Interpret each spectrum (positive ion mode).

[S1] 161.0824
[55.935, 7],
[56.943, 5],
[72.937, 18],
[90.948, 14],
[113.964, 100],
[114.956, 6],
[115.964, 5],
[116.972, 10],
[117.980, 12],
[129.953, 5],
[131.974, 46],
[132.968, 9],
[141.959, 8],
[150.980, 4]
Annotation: Likely inorganic or metal-containing ion. Retention 0.0 min.

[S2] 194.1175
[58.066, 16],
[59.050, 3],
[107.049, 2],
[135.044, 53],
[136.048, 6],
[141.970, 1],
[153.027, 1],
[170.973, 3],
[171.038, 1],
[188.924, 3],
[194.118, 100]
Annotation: [M]+ of C11H16NO2; a weak lead is (4-carboxyphenyl)methyl-trimethylazanium, C[N+](C)(C)Cc1ccc(C(=O)O)cc1 or something close to it. Retention 0.0 min.
Candidates for C11H16NO2 [M]+, with the chance of each: 0.39 (4-carboxyphenyl)methyl-trimethylazanium, C[N+](C)(C)Cc1ccc(C(=O)O)cc1 | 0.06 (3-carboxyphenyl)methyl-trimethylazanium, C[N+](C)(C)Cc1cccc(C(=O)O)c1 | 0.55 something else
Peak assignments: 58.066: C3H8N+ | 59.050: C3H7O+ | 107.049: C7H7O+ (loss of C4H9NO) | 135.044: C8H7O2+ (loss of C3H9N) | 194.118: C11H16NO2+ precursor

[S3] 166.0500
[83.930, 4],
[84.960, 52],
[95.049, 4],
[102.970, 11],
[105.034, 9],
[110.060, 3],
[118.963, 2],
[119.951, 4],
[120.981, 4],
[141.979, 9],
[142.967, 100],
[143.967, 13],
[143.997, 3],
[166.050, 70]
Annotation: Best ion formula, uncertain: C8H8NO3+. This scan alone may not settle the call. Some main peaks are unassigned, so the spectrum may be mixed. Retention 0.1 min.

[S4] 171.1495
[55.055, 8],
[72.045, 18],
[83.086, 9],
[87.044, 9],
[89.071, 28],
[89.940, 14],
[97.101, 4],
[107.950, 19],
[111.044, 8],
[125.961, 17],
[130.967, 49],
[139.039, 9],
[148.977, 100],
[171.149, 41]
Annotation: Best ion formula, uncertain: C9H19N2O+. Some main peaks are unassigned, so the spectrum may be mixed. Retention 0.1 min.

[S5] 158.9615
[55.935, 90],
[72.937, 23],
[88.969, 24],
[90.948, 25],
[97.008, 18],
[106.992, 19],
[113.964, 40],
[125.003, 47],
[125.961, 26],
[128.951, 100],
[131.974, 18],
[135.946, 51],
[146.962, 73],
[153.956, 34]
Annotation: Likely inorganic or metal-containing ion. Retention 0.1 min.

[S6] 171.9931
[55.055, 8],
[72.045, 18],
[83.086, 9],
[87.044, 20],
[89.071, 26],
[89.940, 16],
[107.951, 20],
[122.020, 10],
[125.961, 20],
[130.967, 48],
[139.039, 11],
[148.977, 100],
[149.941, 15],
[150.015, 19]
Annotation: Likely inorganic or metal-containing ion. Retention 0.1 min.

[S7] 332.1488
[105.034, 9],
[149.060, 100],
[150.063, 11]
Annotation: [M+NH4]+ of C18H18O5; best candidate, uncertain: Diethylene glycol dibenzoate, O=C(OCCOCCOC(=O)c1ccccc1)c1ccccc1. Likely class: Benzene and substituted derivatives. Retention 0.1 min.
Candidates for C18H18O5 [M+NH4]+, with the chance of each: 0.70 Diethylene glycol dibenzoate, O=C(OCCOCCOC(=O)c1ccccc1)c1ccccc1 | 0.30 something else
Peak assignments: 105.034: C7H5O+ | 149.060: C9H9O2+

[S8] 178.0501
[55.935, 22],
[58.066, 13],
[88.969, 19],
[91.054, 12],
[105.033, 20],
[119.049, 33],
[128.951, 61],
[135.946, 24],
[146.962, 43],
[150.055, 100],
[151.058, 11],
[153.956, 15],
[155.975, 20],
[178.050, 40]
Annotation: Best ion formula, uncertain: C9H8NO3+. Retention 0.1 min.

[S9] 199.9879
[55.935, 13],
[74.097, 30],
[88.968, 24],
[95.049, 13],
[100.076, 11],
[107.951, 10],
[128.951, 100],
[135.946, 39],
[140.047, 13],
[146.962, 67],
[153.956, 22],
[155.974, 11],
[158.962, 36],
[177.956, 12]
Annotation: Likely inorganic or metal-containing ion. Retention 0.1 min.

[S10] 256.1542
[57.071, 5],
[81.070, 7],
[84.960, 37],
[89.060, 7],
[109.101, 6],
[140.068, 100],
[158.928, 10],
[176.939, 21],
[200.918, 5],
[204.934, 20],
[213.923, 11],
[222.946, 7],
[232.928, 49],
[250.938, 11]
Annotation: Best ion formula, uncertain: C13H22NO4+. This ion alone may not settle the call. Some main peaks are unassigned, so the spectrum may be mixed. Retention 0.1 min.

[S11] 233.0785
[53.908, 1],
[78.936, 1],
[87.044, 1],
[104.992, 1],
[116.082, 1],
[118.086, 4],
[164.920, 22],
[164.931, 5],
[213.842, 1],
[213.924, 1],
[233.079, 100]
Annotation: Ion formula C11H14NaO4+; adduct and structure open. This ion alone may not settle the call. Retention 0.2 min.

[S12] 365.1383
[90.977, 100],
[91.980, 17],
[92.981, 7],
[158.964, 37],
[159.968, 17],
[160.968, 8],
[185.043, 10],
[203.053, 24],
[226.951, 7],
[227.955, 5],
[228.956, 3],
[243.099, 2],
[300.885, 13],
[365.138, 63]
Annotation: Best ion formula, uncertain: C20H22NaO5+. This ion alone may not settle the call. Some main peaks are unassigned, so the spectrum may be mixed. Retention 0.2 min.

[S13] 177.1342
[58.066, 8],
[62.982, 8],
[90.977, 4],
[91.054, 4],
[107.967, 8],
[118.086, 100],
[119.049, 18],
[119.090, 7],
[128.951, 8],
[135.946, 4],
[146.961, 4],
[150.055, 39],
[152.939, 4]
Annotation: Best ion formula, uncertain: C6H17N4O2+. This ion alone may not settle the call. Retention 0.2 min.
Peak assignments: 58.066: C3H8N+ | 118.086: C5H12NO2+ (loss of CH5N3)

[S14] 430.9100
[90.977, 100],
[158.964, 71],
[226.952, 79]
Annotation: Likely inorganic or metal-containing ion. Retention 0.3 min.

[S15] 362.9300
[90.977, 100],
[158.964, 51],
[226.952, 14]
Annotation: Likely salt cluster ion: C2H9O10SNa6+. Retention 0.3 min.

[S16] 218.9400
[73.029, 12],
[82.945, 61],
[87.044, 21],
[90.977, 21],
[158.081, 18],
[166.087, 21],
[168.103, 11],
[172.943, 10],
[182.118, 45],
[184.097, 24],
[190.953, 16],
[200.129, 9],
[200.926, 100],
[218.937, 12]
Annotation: No annotation. Retention 0.3 min.

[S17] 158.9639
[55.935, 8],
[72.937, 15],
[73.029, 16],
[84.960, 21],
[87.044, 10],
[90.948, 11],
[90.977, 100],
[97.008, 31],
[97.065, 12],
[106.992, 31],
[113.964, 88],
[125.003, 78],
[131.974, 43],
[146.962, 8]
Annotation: Likely inorganic or metal-containing ion. Retention 0.3 min.

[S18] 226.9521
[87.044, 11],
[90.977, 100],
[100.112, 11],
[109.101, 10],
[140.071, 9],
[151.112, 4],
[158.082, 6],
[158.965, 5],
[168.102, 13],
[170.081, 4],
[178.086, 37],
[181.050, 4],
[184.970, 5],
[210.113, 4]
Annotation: Likely salt cluster ion: C3HO4F3Na3+. This scan alone may not settle the call. Retention 0.3 min.

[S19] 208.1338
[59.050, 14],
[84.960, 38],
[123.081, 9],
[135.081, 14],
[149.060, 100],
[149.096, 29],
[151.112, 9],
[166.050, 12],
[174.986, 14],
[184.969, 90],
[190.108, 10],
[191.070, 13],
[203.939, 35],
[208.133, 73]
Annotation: Ion formula C12H18NO2+; adduct and structure open. This scan alone may not settle the call. Retention 0.3 min.

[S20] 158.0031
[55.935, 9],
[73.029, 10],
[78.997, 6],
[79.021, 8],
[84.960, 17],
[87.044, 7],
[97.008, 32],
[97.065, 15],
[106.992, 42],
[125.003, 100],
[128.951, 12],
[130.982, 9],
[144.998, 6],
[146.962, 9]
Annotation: Unassigned. Retention 0.3 min.

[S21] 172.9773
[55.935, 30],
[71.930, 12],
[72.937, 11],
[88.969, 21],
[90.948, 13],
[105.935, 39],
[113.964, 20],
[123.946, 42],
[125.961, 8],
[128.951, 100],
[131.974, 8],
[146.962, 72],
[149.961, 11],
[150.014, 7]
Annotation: Likely inorganic or metal-containing ion. Retention 0.3 min.

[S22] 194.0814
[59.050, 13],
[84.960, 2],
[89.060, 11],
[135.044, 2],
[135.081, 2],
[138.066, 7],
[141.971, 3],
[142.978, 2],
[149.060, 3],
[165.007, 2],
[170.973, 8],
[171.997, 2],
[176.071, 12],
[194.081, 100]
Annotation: Ion formula C10H12NO3+; adduct and structure open. This scan alone may not settle the call. Retention 0.3 min.
Peak assignments: 59.050: C3H7O+ | 89.060: C4H9O2+ | 135.044: C8H7O2+ (loss of C2H5NO) | 135.081: C9H11O+ (loss of CHNO2) | 149.060: C9H9O2+ (loss of CH3NO) | 176.071: C10H10NO2+ (loss of H2O) | 194.081: C10H12NO3+ precursor

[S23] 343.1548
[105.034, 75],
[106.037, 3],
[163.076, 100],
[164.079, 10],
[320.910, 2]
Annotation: [M+H]+ of C20H22O5; best candidate, uncertain: Di(propylene glycol) dibenzoate, CC(COCC(C)OC(=O)c1ccccc1)OC(=O)c1ccccc1. Likely class: Benzene and substituted derivatives. Retention 0.3 min.
Candidates for C20H22O5 [M+H]+, with the chance of each: 0.61 Di(propylene glycol) dibenzoate, CC(COCC(C)OC(=O)c1ccccc1)OC(=O)c1ccccc1 | 0.11 2-(2-benzoyloxypropoxy)propyl benzoate, CC(COC(=O)c1ccccc1)OCC(C)OC(=O)c1ccccc1 | 0.10 3-(3-benzoyloxypropoxy)propyl benzoate, O=C(OCCCOCCCOC(=O)c1ccccc1)c1ccccc1 | 0.09 2-(1-benzoyloxypropan-2-yloxy)propyl benzoate, CC(COC(=O)c1ccccc1)OC(C)COC(=O)c1ccccc1 | 0.09 something else
Peak assignments: 105.034: C7H5O+ | 163.076: C10H11O2+

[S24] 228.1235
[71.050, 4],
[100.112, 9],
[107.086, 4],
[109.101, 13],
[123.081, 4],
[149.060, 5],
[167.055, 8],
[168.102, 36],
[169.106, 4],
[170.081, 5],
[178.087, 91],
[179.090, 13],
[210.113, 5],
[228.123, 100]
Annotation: Likely formula C11H17NO4 ([M+H]+, ion C11H18NO4+). Retention 0.3 min.
Peak assignments: 71.050: C4H7O+ | 100.112: C6H14N+ | 109.101: C8H13+ | 123.081: C8H11O+ | 149.060: C9H9O2+ (loss of C2H9NO2) | 168.102: C9H14NO2+ (loss of C2H4O2) | 170.081: C8H12NO3+ (loss of C3H6O) | 178.087: C10H12NO2+ (loss of CH6O2) | 210.113: C11H16NO3+ (loss of H2O) | 228.123: C11H18NO4+ precursor

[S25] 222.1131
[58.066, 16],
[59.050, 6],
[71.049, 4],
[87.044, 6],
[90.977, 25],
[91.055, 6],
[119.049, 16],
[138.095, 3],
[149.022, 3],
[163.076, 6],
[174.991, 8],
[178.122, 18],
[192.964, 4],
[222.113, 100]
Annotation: Likely formula C12H15NO3 ([M+H]+, ion C12H16NO3+). This scan alone may not settle the call. Retention 0.3 min.
Peak assignments: 58.066: C3H8N+ | 59.050: C3H7O+ | 71.049: C4H7O+ | 87.044: C4H7O2+ | 91.055: C7H7+ | 119.049: C8H7O+ | 149.022: C8H5O3+ (loss of C4H11N) | 163.076: C10H11O2+ (loss of C2H5NO) | 178.122: C11H16NO+ (loss of CO2) | 222.113: C12H16NO3+ precursor

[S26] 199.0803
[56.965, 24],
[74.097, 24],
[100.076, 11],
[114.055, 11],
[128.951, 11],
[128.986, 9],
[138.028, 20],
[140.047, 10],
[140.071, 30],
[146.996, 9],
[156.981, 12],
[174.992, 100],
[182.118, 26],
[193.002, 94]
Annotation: Best ion formula, uncertain: C9H12NO4+. What was isolated is the M+1 isotope of that ion. Retention 0.3 min.

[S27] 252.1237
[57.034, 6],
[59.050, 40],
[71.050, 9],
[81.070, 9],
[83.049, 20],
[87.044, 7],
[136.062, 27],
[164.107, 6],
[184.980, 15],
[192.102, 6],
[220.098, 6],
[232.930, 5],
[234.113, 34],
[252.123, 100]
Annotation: Likely formula C13H17NO4 ([M+H]+, ion C13H18NO4+). Retention 0.4 min.
Peak assignments: 57.034: C3H5O+ | 59.050: C3H7O+ | 71.050: C4H7O+ | 81.070: C6H9+ | 83.049: C5H7O+ | 87.044: C4H7O2+ | 164.107: C10H14NO+ (loss of C3H4O3) | 192.102: C11H14NO2+ (loss of C2H4O2) | 220.098: C12H14NO3+ (loss of CH4O) | 234.113: C13H16NO3+ (loss of H2O) | 252.123: C13H18NO4+ precursor

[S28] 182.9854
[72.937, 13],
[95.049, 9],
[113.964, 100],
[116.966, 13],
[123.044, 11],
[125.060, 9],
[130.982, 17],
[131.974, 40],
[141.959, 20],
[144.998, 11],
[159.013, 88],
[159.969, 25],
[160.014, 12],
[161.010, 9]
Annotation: Likely iron adduct ion: FeC5H7N2O2+. Retention 0.4 min.

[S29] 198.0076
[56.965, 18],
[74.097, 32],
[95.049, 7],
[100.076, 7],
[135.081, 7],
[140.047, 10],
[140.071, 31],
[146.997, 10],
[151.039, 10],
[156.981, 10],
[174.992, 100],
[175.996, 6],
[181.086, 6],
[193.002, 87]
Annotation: Likely metal adduct ion. Retention 0.4 min.

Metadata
Species: Homo sapiens
MS platform: Q Exactive
Study design: Untargeted metabolomics of samples from infants, covering stool, oral, arm skin swabs and colostrum collected over the first days to two weeks of life. The design allows comparison of body sites and of collection days, with solvent blanks and standard mixes as controls.
Extract: ethanol-water (9:1)
Run type: standard
Method: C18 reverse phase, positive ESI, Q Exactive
